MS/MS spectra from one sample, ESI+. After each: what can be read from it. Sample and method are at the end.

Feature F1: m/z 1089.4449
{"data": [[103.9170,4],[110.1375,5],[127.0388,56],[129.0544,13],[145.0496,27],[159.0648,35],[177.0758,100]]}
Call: Small ions: 145.0496 C6H9O4+, 129.0544 C6H9O3+, 127.0388 C6H7O3+. It comes off at 226 s.

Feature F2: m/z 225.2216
{"data": [[55.0540,17,"C4H7+"],[57.0697,100,"C4H9+"],[67.0539,17,"C5H7+"],[69.0696,7,"C5H9+"],[81.0696,19,"C6H9+"],[83.0851,5,"C6H11+"],[84.0441,4],[85.1009,16,"C6H13+"],[95.0852,21,"C7H11+"],[109.1009,16,"C8H13+"]]}
Call: Composition C15H29O+; not identified further. Estimated probability 1.00. It comes off at 530 s.
Possible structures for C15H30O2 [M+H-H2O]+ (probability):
Pentadecanoic acid, CCCCCCCCCCCCCCC(=O)O: 0.30
2-hydroxypentadecan-4-one, CCCCCCCCCCCC(=O)CC(C)O: 0.17
1-hydroxypentadecan-3-one, CCCCCCCCCCCCC(=O)CCO: 0.06
1-hydroxypentadecan-4-one, CCCCCCCCCCCC(=O)CCCO: 0.05
something else: 0.42

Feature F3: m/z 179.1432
{"data": [[55.9346,100],[67.0545,26,"C5H7+"],[79.0546,18,"C6H7+"],[81.0702,29,"C6H9+ (loss of C6H10O)"],[91.0547,19,"C7H7+ (loss of C5H12O)"],[93.0704,20,"C7H9+ (loss of C5H10O)"],[95.0861,28,"C7H11+ (loss of C5H8O)"],[114.9722,16],[119.0862,22,"C9H11+ (loss of C3H8O)"],[128.9515,37]]}
Call: Likely formula C12H18O ([M+H]+, ion C12H19O+). Estimated probability 0.78. It comes off at 442 s.

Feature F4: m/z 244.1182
{"data": [[70.0653,42,"C4H8N+"],[83.0494,55,"C5H7O+"],[111.0446,48,"C6H7O2+"],[116.0712,33,"C5H10NO2+"],[129.0553,34,"C6H9O3+"],[134.0972,43,"C9H12N+"],[138.0922,97],[152.1079,32],[180.1033,100],[198.1139,33]]}
Call: Likely formula C11H17NO5 ([M+H]+, ion C11H18NO5+). Estimated probability 0.84. It comes off at 207 s.

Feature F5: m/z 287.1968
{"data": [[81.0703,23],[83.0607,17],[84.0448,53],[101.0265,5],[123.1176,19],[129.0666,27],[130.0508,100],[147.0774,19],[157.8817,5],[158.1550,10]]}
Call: Small ions: 84.0448 C4H6NO+, 83.0607 C4H7N2+, 81.0703 C6H9+. Often a marker: 84.0448 (glutamate or glutamine fragment); isomers are possible. It comes off at 394 s.

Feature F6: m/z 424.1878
{"data": [[67.9998,6],[70.0650,6,"C4H8N+"],[138.0523,25,"C5H9NNaO2+"],[142.1529,5],[154.0836,7,"C6H13NNaO2+"],[214.0513,69,"C7H13NNaO3S+"],[281.1303,56],[309.1258,6,"C15H21N2O3S+"],[327.1355,100,"C13H24N2NaO4S+ (loss of C5H7NO)"],[424.1887,77,"precursor"]]}
Call: Likely formula C18H31N3O5S ([M+Na]+, ion C18H31N3NaO5S+). Another ion of the same compound would help confirm this. Estimated probability 0.89. It comes off at 300 s.

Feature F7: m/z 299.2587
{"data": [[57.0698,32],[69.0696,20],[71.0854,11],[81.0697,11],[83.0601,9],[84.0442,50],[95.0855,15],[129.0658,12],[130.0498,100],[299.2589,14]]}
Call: Small ions: 95.0855 C7H11+, 84.0442 C4H6NO+, 83.0601 C4H7N2+, 81.0697 C6H9+, 71.0854 C5H11+, 69.0696 C5H9+, 57.0698 C4H9+. Often a marker: 84.0442 (glutamate or glutamine fragment); isomers are possible. It comes off at 433 s.

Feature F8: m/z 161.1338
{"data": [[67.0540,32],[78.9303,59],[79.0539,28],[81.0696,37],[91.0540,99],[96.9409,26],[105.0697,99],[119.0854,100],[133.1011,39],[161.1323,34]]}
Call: Small ions: 133.1011 C10H13+, 119.0854 C9H11+, 105.0697 C8H9+, 91.0540 C7H7+, 81.0696 C6H9+, 79.0539 C6H7+, 67.0540 C5H7+. Often a marker: 91.0540 (benzyl or tropylium); isomers are possible. It comes off at 398 s.

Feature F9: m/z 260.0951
{"data": [[58.9947,8,"C2H3S+"],[61.0566,2],[87.0260,100,"C4H7S+"],[99.0260,3],[112.0398,4],[115.0209,13,"C5H7OS+"],[124.0391,4],[143.0160,56,"C6H7O2S+"],[166.0859,5,"C9H12NO2+ (loss of C2H6O2S)"],[252.2534,2]]}
Call: Ion formula probably C11H18NO4S+. Estimated probability 0.51. It comes off at 410 s.

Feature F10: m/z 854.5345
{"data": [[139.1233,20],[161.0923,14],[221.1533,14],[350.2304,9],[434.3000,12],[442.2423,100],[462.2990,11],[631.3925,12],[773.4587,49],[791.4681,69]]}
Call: Small ions: 161.0923 C6H13N2O3+, 139.1233 C8H15N2+. It comes off at 610 s.

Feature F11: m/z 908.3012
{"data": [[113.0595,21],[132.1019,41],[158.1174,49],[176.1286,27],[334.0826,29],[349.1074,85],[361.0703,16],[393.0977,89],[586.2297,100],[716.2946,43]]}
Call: Small ions: 158.1174 C8H16NO2+, 132.1019 C6H14NO2+, 113.0595 C6H9O2+. It comes off at 489 s.

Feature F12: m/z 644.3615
{"data": [[86.0962,21,"C5H12N+"],[133.0604,15,"C4H9N2O3+"],[171.1130,22,"C8H15N2O2+"],[173.1286,14,"C8H17N2O2+"],[181.0974,44,"C9H13N2O2+"],[187.1444,14,"C9H19N2O2+"],[199.1079,28,"C9H15N2O3+"],[246.1452,29],[294.1822,28,"C17H26O4+•"],[444.2467,100,"C21H36N2O8+•"]]}
Call: Ion formula probably C28H50N7O10+. Estimated probability 0.60. It comes off at 219 s.
Possible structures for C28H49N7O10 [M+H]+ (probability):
CC(C)CC(NC(=O)C(CO)NC(=O)C(CC(C)C)NC(=O)C(NC(=O)C1CCCN1)C(C)O)C(=O)NC(CC(N)=O)C(=O)O (in silico): 0.13
something else: 0.87

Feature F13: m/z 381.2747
{"data": [[69.0701,10,"C5H9+"],[70.0649,93,"C4H8N+"],[81.0697,18,"C6H9+"],[95.0855,14,"C7H11+"],[113.0708,36,"C5H9N2O+"],[114.0552,13,"C5H8NO2+"],[115.0864,72,"C5H11N2O+"],[116.0706,12,"C5H10NO2+"],[159.0763,100,"C6H11N2O3+"],[381.2758,10,"precursor"]]}
Call: Ion formula probably C21H37N2O4+. Class: Carboxylic acids and derivatives. Estimated probability 0.80. It comes off at 469 s.

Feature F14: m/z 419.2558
{"data": [[69.0696,15,"C5H9+"],[81.0696,16,"C6H9+"],[83.0852,12,"C6H11+"],[95.0853,20,"C7H11+"],[98.9839,36,"H4O4P+"],[109.1010,10,"C8H13+"],[121.1010,11,"C9H13+"],[135.1168,10,"C10H15+"],[155.0103,100,"C3H8O5P+"],[265.2528,12,"C18H33O+"]]}
Call: [M+H]+ of C21H39O6P; a weak lead is CPA(18:1(9Z)/0:0), CCCCCCCCC=CCCCCCCCC(=O)OCC1COP(=O)(O)O1 or something close to it. Class: Glycerophospholipids. Estimated probability 0.50. It comes off at 595 s.

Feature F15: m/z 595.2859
{"data": [[176.9928,17,"C3H7NaO5P+"],[203.0524,19,"C6H12NaO6+"],[265.0086,42,"C6H11NaO8P+"],[283.0199,100],[313.2744,93,"C19H37O3+"],[353.2679,9,"C21H37O4+"],[357.0551,6,"C9H19NaO11P+"],[415.2234,74],[433.2336,12],[595.2877,56,"precursor"]]}
Call: Probably LPI 16:0, C25H49O12P, as [M+Na]+. Estimated probability 0.84. It comes off at 519 s.

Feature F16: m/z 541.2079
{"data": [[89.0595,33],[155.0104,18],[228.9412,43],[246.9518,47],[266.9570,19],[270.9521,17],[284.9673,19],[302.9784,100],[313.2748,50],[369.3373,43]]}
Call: Small ions: 89.0595 C4H9O2+. Often a marker: 89.0595 (polyethylene glycol unit); isomers are possible. It comes off at 565 s.

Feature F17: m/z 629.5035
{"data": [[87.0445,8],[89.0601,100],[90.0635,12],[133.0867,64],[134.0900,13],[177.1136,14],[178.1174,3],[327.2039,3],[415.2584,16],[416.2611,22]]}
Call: [M+NH4]+ of C32H66O10; a weak lead is CCCCCCCCCCCCCCOCCOCCOCCOCCOCCOCCOCCOCCOCCO or something close to it. What was isolated is the M+1 isotope of that ion. Estimated probability 0.59. It comes off at 627 s.

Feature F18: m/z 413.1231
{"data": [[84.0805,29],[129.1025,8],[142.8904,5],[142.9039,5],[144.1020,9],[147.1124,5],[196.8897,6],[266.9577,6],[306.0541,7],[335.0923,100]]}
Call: Small ions: 147.1124 C6H15N2O2+, 144.1020 C7H14NO2+, 129.1025 C6H13N2O+, 84.0805 C5H10N+. Often a marker: 84.0805 (lysine or pipecolate immonium); isomers are possible. It comes off at 585 s.

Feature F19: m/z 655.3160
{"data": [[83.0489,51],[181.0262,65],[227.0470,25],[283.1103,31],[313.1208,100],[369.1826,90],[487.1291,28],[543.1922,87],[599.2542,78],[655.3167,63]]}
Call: Mass differences fit C4H8 to 599.2542. Small ions: 83.0489 C5H7O+. It comes off at 592 s.

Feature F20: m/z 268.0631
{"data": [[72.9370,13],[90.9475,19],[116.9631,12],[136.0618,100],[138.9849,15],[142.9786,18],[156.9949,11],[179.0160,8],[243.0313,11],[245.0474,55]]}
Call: Small ions: 136.0618 C5H6N5+. Often a marker: 136.0618 (protonated adenine); isomers are possible. It comes off at 515 s.

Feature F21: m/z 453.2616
{"data": [[67.0539,6,"C5H7+"],[69.0696,9,"C5H9+"],[81.0696,16,"C6H9+"],[83.0853,5,"C6H11+"],[95.0851,11,"C7H11+"],[97.1011,7,"C7H13+"],[98.9839,12,"H4O4P+"],[109.1009,7,"C8H13+"],[155.0102,52,"C3H8O5P+"],[299.2587,100,"C18H35O3+"]]}
Call: Ion formula probably C21H42O8P+. Class: Glycerophospholipids. Estimated probability 0.70. It comes off at 456 s.

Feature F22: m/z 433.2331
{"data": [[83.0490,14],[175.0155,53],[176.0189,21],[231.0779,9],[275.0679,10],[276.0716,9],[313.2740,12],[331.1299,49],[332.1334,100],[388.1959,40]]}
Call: Small ions: 83.0490 C5H7O+. It comes off at 548 s.

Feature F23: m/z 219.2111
{"data": [[55.0547,36,"C4H7+"],[67.0548,45,"C5H7+"],[79.0549,54,"C6H7+"],[81.0706,73,"C6H9+"],[93.0708,100,"C7H9+"],[95.0865,62],[107.0866,66],[121.1025,50],[135.1183,48],[149.1342,34]]}
Call: Composition C16H27+; not identified further. A better scan would help confirm this. Estimated probability 0.90. It comes off at 589 s.

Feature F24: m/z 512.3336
{"data": [[85.0757,12,"C4H9N2+"],[89.0593,100],[131.0812,47,"C5H11N2O2+"],[133.0856,61],[177.1121,11],[225.1234,7,"C11H17N2O3+"],[283.1752,8,"C12H27O7+"],[327.2013,47],[336.2536,12,"C20H34NO3+"],[354.2639,9,"C20H36NO4+"]]}
Call: Ion formula probably C26H46N3O7+. Estimated probability 0.83. It comes off at 604 s.

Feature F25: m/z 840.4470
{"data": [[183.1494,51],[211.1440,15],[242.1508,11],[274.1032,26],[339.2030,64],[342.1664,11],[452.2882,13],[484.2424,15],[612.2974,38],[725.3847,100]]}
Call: Unassigned. It comes off at 272 s.

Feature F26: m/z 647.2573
{"data": [[95.0853,7,"C7H11+"],[176.9926,40,"C3H7NaO5P+"],[195.0031,26,"C3H9NaO6P+"],[256.9591,37,"C3H8NaO8P2+"],[269.0396,23,"C6H15NaO8P+"],[299.2589,100,"C18H35O3+"],[330.9955,43,"C6H14NaO10P2+"],[349.0063,81,"C6H16NaO11P2+"],[493.2542,11],[647.2580,45,"precursor"]]}
Call: Likely formula C24H50O14P2 ([M+Na]+, ion C24H50NaO14P2+). Estimated probability 0.79. It comes off at 492 s.
Possible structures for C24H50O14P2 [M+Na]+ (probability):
CCC(C)CCCCCCCCCCC(=O)OCC(O)COP(=O)(O)OCC(O)COP(=O)(O)OCC(O)CO (in silico): 0.14
CCCCCCCCCCCCCCC(=O)OCC(O)COP(=O)(O)OCC(O)COP(=O)(O)OCC(O)CO (in silico): 0.04
something else: 0.82

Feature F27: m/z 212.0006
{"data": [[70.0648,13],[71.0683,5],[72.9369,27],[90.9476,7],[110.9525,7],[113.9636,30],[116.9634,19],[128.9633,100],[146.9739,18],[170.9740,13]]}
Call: Likely inorganic or metal-containing ion. Estimated probability 0.65. It comes off at 265 s.

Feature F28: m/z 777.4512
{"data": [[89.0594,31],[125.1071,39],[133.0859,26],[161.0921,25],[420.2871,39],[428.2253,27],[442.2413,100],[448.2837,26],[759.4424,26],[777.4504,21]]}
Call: Small ions: 161.0921 C6H13N2O3+, 133.0859 C6H13O3+, 125.1071 C7H13N2+, 89.0594 C4H9O2+. Often a marker: 133.0859 (polyethylene glycol unit), 89.0594 (polyethylene glycol unit); isomers are possible. It comes off at 593 s.

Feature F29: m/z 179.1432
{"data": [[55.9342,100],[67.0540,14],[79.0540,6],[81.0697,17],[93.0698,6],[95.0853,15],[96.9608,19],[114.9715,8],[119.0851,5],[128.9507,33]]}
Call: Likely formula C12H18O ([M+H]+, ion C12H19O+). Some main peaks are unassigned, so the spectrum may be mixed. It comes off at 489 s.

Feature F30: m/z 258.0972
{"data": [[55.0545,19,"C4H7+"],[72.0810,100,"C4H10N+"],[85.0288,24,"C4H5O2+"],[112.0399,40,"C5H6NO2+"],[113.0239,58,"C5H5O3+"],[122.0970,22,"C8H12N+"],[124.0400,21,"C6H6NO2+"],[148.0768,18],[166.0873,65],[212.0934,26]]}
Call: Likely formula C11H15NO6 ([M+H]+, ion C11H16NO6+). Estimated probability 0.84. It comes off at 215 s.
Possible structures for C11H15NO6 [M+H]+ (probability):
CC(C)C(NC(=O)C(O)=CC=CC(=O)O)C(=O)O (in silico): 0.13
CC(C)C(NC(=O)C=CC=C(O)C(=O)O)C(=O)O (in silico): 0.03
something else: 0.84

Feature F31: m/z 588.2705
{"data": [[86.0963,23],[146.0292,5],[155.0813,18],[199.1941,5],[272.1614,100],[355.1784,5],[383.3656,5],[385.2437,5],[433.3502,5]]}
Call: Small ions: 155.0813 C7H11N2O2+, 86.0963 C5H12N+. Often a marker: 86.0963 (leucine or isoleucine immonium); isomers are possible. It comes off at 298 s.

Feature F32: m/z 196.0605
{"data": [[72.9369,44],[83.0853,9],[90.9474,17],[106.0650,21,"C7H8N+ (loss of C2H2O4)"],[108.0445,12,"C6H6NO+ (loss of C3H4O3)"],[113.9636,41],[131.9744,19],[136.0758,14],[150.0915,9],[154.0499,100,"C7H8NO3+ (loss of C2H2O)"]]}
Call: Likely formula C9H9NO4 ([M+H]+, ion C9H10NO4+). Estimated probability 0.77. It comes off at 244 s.

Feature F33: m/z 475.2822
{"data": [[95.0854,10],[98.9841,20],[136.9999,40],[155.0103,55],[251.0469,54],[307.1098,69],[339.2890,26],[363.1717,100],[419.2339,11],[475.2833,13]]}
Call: Formula candidates: C24H44O7P+ (78% of fragment height). Small ions: 95.0854 C7H11+. It comes off at 629 s.

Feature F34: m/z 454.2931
{"data": [[81.0701,6,"C6H9+"],[83.0856,6,"C6H11+"],[89.0601,42,"C4H9O2+"],[95.0861,13,"C7H11+"],[109.1016,7,"C8H13+"],[133.0867,22,"C6H13O3+"],[239.1507,25,"C13H21NO3+•"],[305.9001,7],[306.9090,8],[313.2767,100]]}
Call: Tentatively the lipid LPE 16:0 (C21H44NO7P, [M+H]+). Estimated probability 0.54. It comes off at 602 s.

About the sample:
Organism: Amycolatopsis japonicum
MS platform: Orbitrap ID-X
Preparation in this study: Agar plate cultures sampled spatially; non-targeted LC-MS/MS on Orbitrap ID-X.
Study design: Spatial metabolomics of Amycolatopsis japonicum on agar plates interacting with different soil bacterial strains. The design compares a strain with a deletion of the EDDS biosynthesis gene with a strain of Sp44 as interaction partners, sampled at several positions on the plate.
Setting: agar plate
Genotype: EDDS gene deletion mutant
Dataset: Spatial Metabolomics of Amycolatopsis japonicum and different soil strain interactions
